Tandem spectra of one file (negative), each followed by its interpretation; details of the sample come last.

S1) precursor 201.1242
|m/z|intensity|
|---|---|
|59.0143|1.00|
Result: Tentative composition C9H17N2O3-. A better scan would help confirm this. The spectrum may be mixed. It comes off at 4.1 min. Collision energy 30.
Annotated peaks: 59.0143 = C2H3O2- loss of C7H14N2O

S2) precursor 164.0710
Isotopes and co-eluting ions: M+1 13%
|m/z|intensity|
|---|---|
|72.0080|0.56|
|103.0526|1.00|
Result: Ion formula C9H10NO2-; adduct and structure open. A better scan would help confirm this. Some main peaks are unassigned, so the spectrum may be mixed. It comes off at 4.2 min. Collision energy 30.

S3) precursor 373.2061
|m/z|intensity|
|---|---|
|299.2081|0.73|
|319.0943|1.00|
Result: Tentative composition C16H29N4O6-. A better scan would help confirm this. Some main peaks are unassigned, so the spectrum may be mixed. The spectrum may be mixed. It comes off at 4.2 min. Collision energy 30.

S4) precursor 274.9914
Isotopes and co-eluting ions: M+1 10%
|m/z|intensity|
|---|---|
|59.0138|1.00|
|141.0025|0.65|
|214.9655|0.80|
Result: Reads as inorganic or metal-containing ion. A better scan would help confirm this. It comes off at 4.2 min. Collision energy 30.

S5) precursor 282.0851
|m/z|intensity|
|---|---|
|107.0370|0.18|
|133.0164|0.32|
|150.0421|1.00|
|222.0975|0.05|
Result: Tentatively Guanosine, Nc1nc2c(ncn2C2OC(CO)C(O)C2O)c(=O)[nH]1 (C10H13N5O5, [M-H]-). Class: Purine nucleosides. It comes off at 4.2 min. Collision energy 30.
Annotated peaks: 107.0370 = C4H3N4- loss of C6H9NO5 | 150.0421 = C5H4N5O- loss of C5H8O4
Possible structures for C10H13N5O5 [M-H]- (probability): 0.65 Guanosine, Nc1nc2c(ncn2C2OC(CO)C(O)C2O)c(=O)[nH]1 | 0.06 Crotonoside, Nc1nc(O)nc2c1ncn2C1OC(CO)C(O)C1O | 0.29 something else

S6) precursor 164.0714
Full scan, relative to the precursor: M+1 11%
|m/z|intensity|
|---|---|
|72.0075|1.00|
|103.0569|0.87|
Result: Likely Phenylalanine, NC(Cc1ccccc1)C(=O)O (C9H11NO2, [M-H]-). A better scan would help confirm this. It comes off at 4.2 min. Collision energy 30.
Annotated peaks: 72.0075 = C2H2NO2- loss of C7H8
Possible structures for C9H11NO2 [M-H]- (probability): 0.80 Phenylalanine, NC(Cc1ccccc1)C(=O)O | 0.04 2-amino-2-cyclohepta-2,4,6-trien-1-ylacetic acid, NC(C(=O)O)C1C=CC=CC=C1 | 0.16 something else

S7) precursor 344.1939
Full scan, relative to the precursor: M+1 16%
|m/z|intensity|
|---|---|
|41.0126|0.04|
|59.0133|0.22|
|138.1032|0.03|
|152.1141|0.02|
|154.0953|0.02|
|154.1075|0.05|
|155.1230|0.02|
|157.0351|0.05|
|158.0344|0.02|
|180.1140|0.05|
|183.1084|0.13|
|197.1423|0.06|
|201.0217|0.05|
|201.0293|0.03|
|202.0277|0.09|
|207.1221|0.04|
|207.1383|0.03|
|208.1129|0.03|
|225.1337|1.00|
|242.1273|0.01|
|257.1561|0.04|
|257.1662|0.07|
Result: Low-mass fragments fit 59.0133 C2H3O2-. Formula: undetermined. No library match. It comes off at 4.2 min. Collision energy 30.

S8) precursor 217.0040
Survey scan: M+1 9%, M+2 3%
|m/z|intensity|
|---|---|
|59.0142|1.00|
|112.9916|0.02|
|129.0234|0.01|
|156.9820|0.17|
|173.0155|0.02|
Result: Mass differences fit C2H4O2 to 156.9820. Low-mass fragments fit 59.0142 C2H3O2-. Tentative formulas, best first: C5H5N4O4S- (93% of fragment height); C4H11O6P2- (93% of fragment height). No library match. It comes off at 4.2 min. Collision energy 30.

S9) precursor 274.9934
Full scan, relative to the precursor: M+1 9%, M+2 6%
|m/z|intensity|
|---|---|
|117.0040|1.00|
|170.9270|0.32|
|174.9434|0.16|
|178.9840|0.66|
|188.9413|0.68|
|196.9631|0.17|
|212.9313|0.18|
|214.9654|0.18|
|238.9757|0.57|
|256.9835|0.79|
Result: Reads as inorganic or metal-containing ion. A better scan would help confirm this. It comes off at 4.2 min. Collision energy 30.

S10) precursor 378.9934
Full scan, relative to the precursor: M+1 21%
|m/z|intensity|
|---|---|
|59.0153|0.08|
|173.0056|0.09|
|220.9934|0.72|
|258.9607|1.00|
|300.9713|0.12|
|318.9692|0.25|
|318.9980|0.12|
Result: Reads as inorganic or metal-containing ion. It comes off at 4.3 min. Collision energy 30.

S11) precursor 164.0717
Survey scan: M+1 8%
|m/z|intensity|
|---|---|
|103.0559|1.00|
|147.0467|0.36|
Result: C9H10NO2-; most likely C9H11NO2 as [M-H]-. No structure assigned. It comes off at 4.3 min. Collision energy 30.
Annotated peaks: 103.0559 = C8H7- loss of CH3NO2
Possible structures for C9H11NO2 [M-H]- (probability): 0.13 Phenylalanine, NC(Cc1ccccc1)C(=O)O | 0.87 something else

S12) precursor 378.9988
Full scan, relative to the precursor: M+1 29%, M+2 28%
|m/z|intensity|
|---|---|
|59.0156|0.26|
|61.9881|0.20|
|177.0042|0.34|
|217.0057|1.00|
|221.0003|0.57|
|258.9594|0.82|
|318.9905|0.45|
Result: Reads as inorganic or metal-containing ion. A better scan would help confirm this. It comes off at 4.3 min. Collision energy 30.

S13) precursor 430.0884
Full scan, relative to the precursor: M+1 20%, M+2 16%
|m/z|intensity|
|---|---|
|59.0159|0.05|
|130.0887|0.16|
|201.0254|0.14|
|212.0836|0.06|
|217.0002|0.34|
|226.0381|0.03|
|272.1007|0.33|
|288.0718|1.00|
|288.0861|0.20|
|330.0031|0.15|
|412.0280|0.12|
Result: Low-mass fragments fit 130.0887 C6H12NO2-. Tentative formulas, best first: C20H20N3O4S2- (88% of fragment height); C17H21NO10P- (88% of fragment height). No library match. It comes off at 4.3 min. Collision energy 30.

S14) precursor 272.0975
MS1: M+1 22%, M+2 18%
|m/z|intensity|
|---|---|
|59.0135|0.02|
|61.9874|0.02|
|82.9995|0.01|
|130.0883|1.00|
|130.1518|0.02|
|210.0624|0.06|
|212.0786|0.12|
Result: Tentative formulas, best first: C8H18NO9- (93% of fragment height). Assuming C8H18NO9-: fragments: 212.0786 C6H14NO7-, 210.0624 C6H12NO7-, 130.0883 C6H12NO2-. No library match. It comes off at 4.3 min. Collision energy 30.

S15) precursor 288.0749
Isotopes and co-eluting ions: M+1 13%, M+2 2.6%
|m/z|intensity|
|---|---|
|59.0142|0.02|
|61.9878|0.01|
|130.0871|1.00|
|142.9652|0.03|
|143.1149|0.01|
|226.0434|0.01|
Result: Tentative formulas, best first: C8H18NO8S- (87% of fragment height); C8H20NO6P2- (87% of fragment height). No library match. It comes off at 4.3 min. Collision energy 30.

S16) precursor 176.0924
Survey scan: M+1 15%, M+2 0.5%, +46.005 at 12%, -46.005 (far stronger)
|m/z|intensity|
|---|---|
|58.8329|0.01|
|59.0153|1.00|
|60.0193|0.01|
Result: Ion formula C7H14NO4-; adduct and structure open. It comes off at 4.3 min. Collision energy 30.
Annotated peaks: 59.0153 = C2H3O2- loss of C5H11NO2

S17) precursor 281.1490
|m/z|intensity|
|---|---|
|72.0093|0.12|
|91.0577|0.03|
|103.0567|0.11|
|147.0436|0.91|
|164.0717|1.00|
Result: Tentative formulas, best first: C14H21N2O4- (94% of fragment height). The first would be C14H22N2O4 as [M-H]-. Assuming C14H21N2O4-: fragments: 164.0717 C9H10NO2-, 147.0436 C9H7O2-, 103.0567 C8H7-, 72.0093 C2H2NO2-. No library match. The spectrum may be mixed. It comes off at 4.3 min. Collision energy 30.

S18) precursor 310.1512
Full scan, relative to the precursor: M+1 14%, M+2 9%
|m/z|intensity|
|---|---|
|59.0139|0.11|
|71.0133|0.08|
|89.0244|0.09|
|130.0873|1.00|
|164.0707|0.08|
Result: Tentative composition C12H24NO8-. It comes off at 4.3 min. Collision energy 30.
Annotated peaks: 59.0139 = C2H3O2- | 71.0133 = C3H3O2- | 89.0244 = C3H5O3- | 130.0873 = C6H12NO2- loss of C6H12O6 | 164.0707 = C9H10NO2- loss of C3H14O6

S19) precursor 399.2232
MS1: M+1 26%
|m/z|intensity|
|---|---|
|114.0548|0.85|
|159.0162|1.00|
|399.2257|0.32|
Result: C18H31N4O6-; most likely C18H32N4O6 as [M-H]-. No structure assigned. Class: Polypeptides. A better scan would help confirm this. It comes off at 4.3 min. Collision energy 30.
Annotated peaks: 114.0548 = C5H8NO2- | 399.2257 = C18H31N4O6- precursor

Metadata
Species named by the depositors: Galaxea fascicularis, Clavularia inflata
MS platform: ABI Sciex 6600 TripleTOF
Preparation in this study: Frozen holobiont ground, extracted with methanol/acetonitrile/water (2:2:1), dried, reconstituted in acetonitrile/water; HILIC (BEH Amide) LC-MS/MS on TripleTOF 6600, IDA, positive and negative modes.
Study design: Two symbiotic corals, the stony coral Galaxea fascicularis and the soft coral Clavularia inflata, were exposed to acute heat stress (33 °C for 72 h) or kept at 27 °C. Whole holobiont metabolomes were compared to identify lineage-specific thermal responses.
Run details: time: 72 h; treatment: control (27 °C); method: HILIC, negative mode; material: whole coral holobiont
Title: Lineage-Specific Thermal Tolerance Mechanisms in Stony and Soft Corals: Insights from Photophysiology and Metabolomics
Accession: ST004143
